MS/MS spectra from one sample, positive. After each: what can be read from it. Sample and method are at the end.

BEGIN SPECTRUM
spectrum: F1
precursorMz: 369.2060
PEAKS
pic 69.0706 / 6 [C5H9+], pic 79.0546 / 12 [C6H7+], pic 81.0703 / 11 [C6H9+], pic 93.0701 / 21 [C7H9+], pic 95.0858 / 16 [C7H11+], pic 105.0701 / 27 [C8H9+],
pic 107.0859 / 26 [C8H11+], pic 109.1013 / 10 [C8H13+], pic 119.0856 / 31 [C9H11+], pic 121.1012 / 21 [C9H13+], pic 123.0441 / 12 [C7H7O2+], pic 133.1014 / 16 [C10H13+],
pic 135.1169 / 34 [C10H15+], pic 147.1167 / 47 [C11H15+], pic 151.0389 / 23 [C8H7O3+], pic 175.1480 / 98 [C13H19+ (C10H10O4 lost)], pic 179.0336 / 86 [C9H7O4+ (C14H22 lost)], pic 181.0499 / 11 [C9H9O4+ (C14H20 lost)],
pic 189.1637 / 85 [C14H21+ (C9H8O4 lost)], pic 190.1714 / 89 [C14H22+•], pic 191.1788 / 27 [C14H23+ (C9H6O4 lost)], pic 369.2044 / 100 [precursor]
END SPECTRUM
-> Likely Stachybotrane A, CC1CCC2C(C)(C)C(O)CCC2(C)C12Cc1c(O)cc3c(c1O2)COC3=O or a close isomer (C23H30O5, [M+H-H2O]+). RT = 8.0 min.
Ranked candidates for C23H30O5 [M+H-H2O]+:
- Stachybotrane A, CC1CCC2C(C)(C)C(O)CCC2(C)C12Cc1c(O)cc3c(c1O2)COC3=O: 36%
- Stachartin B, CC1CCC2C(C)(C)C(O)CCC2(C)C12Cc1c(O)cc3c(c1O2)C(=O)OC3: 7%
- Stachybotrydial, CC1CCC2C(C)(C)C(O)CCC2(C)C12Cc1c(O)cc(C=O)c(C=O)c1O2: 6%
- not listed: 51%

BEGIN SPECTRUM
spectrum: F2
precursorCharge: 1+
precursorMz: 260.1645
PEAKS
pic 94.0655 / 45 [C6H8N+ (C10H14O2 lost)], pic 111.0442 / 100 [C6H7O2+ (C10H15N lost)], pic 146.0602 / 10 [C9H8NO+ (C7H14O lost)], pic 158.0966 / 5 [C11H12N+ (C5H10O2 lost)], pic 186.0913 / 12 [C12H12NO+ (C4H10O lost)], pic 204.1019 / 17 [C12H14NO2+ (C4H8 lost)],
pic 236.9461 / 21, pic 260.1643 / 22 [precursor]
END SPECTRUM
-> Ion C16H22NO2+, likely [M+H]+ of C16H21NO2; structure open. RT = 6.1 min

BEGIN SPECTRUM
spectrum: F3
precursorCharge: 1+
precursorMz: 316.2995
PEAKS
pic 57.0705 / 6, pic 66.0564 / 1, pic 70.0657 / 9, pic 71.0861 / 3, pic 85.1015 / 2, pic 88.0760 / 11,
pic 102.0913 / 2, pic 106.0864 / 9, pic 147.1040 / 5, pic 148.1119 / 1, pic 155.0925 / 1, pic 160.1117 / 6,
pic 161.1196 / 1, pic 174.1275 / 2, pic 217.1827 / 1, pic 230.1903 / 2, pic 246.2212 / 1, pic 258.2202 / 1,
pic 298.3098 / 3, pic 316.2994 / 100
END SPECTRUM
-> Low-mass fragments fit 174.1275 C12H16N+, 160.1117 C11H14N+, 148.1119 C10H14N+, 106.0864 C4H12NO2+, 88.0760 C4H10NO+, 85.1015 C6H13+, 71.0861 C5H11+, 70.0657 C4H8N+, 57.0705 C4H9+. RT = 6.6 min

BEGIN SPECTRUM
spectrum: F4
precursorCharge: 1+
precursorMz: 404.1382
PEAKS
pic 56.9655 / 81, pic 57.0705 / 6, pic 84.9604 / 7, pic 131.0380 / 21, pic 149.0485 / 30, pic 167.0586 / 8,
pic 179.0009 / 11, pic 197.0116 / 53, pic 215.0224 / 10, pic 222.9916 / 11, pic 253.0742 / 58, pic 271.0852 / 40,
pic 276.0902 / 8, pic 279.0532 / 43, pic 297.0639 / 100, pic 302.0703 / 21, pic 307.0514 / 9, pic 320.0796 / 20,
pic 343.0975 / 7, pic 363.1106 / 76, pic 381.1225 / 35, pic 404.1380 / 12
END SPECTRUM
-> Low-mass fragments fit 57.0705 C4H9+. RT = 6.8 min

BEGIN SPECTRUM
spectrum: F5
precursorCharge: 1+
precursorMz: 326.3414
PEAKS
pic 54.9284 / 1, pic 55.0551 / 2 [C4H7+], pic 57.0705 / 10 [C4H9+], pic 58.0658 / 2 [C3H8N+], pic 70.9803 / 3, pic 70.9836 / 2,
pic 74.0605 / 2 [C3H8NO+], pic 77.9637 / 2, pic 78.0140 / 2, pic 88.0759 / 7 [C4H10NO+], pic 88.1123 / 2 [C5H14N+], pic 90.9772 / 2,
pic 102.0913 / 2 [C5H12NO+], pic 186.2210 / 8 [C12H28N+ (C9H16O lost)], pic 256.2625 / 12 [C16H34NO+ (C5H10 lost)], pic 267.7006 / 2, pic 326.3405 / 100 [precursor]
END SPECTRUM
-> Likely amylamine-C16:0, CCCCCCCCCCCCCCCC(=O)NCCCCC or a close isomer (C21H43NO, [M+H]+). RT = 9.0 min.
Ranked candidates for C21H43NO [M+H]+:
- amylamine-C16:0, CCCCCCCCCCCCCCCC(=O)NCCCCC: 16%
- N-(3-methylbutyl)hexadecanamide, CCCCCCCCCCCCCCCC(=O)NCCC(C)C: 16%
- not listed: 68%

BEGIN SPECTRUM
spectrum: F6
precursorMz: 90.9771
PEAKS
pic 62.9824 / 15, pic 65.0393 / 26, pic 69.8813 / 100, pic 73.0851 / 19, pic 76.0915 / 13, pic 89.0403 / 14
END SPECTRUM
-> Precursor loses CO to 62.9824. RT = 9.1 min

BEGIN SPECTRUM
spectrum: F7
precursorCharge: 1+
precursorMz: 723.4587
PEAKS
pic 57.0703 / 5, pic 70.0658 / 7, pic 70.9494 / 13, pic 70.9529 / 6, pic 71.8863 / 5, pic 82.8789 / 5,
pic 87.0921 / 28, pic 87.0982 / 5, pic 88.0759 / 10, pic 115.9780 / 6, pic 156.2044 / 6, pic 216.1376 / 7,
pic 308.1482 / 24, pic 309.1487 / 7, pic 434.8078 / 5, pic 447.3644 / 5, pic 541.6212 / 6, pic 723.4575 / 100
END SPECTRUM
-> Low-mass fragments fit 88.0759 C4H10NO+, 87.0921 C4H11N2+, 70.0658 C4H8N+, 57.0703 C4H9+. RT = 10.3 min

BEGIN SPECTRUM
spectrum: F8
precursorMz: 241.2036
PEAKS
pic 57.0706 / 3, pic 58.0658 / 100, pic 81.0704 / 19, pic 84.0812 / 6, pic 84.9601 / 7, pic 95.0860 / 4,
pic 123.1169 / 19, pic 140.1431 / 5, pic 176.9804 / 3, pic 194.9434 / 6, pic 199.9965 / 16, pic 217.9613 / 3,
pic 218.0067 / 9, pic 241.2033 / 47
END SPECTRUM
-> Low-mass fragments fit 140.1431 C9H18N+, 84.0812 C5H10N+, 58.0658 C3H8N+. Candidate ion formulas, none certain: C12H25N4O+, score 0.11. RT = 3.8 min

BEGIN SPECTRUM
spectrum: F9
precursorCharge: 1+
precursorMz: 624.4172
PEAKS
pic 57.0707 / 43 [C4H9+], pic 87.0454 / 5, pic 90.8763 / 4, pic 91.0548 / 4 [C7H7+], pic 119.0856 / 5 [C9H11+], pic 142.1292 / 5,
pic 251.0469 / 5 [C12H12O4P+], pic 273.3383 / 5, pic 327.0778 / 100 [C18H16O4P+], pic 358.2674 / 6, pic 383.1405 / 64 [C22H24O4P+], pic 439.2023 / 63 [C26H32O4P+ (C12H27N lost)],
pic 440.9702 / 6, pic 495.2659 / 59 [C30H40O4P+ (C8H19N lost)], pic 551.3285 / 63 [C34H48O4P+ (C4H11N lost)], pic 607.3883 / 48 [C38H56O4P+ (NH3 lost)]
END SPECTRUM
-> Tentative composition C38H59NO4P+. RT = 10.4 min.
Ranked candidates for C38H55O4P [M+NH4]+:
- CC(C)(C)c1ccc(OP(=O)(Oc2ccc(C(C)(C)C)cc2C(C)(C)C)Oc2ccc(C(C)(C)C)cc2C(C)(C)C)cc1 (in silico): 17%
- not listed: 83%

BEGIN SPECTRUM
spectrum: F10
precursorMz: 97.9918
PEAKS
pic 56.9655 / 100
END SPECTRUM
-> Reads as inorganic or metal-containing ion. This scan alone may not settle the call. RT = 6.2 min

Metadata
MS platform: Q Exactive Plus
State: OK
Method: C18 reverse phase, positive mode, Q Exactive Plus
Setting: city: Binger
Extract: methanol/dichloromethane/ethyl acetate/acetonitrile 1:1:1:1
Material: backyard soil
Project: Universtiy of Oklahoma USA soils 2019
Tags: soil, citizen science
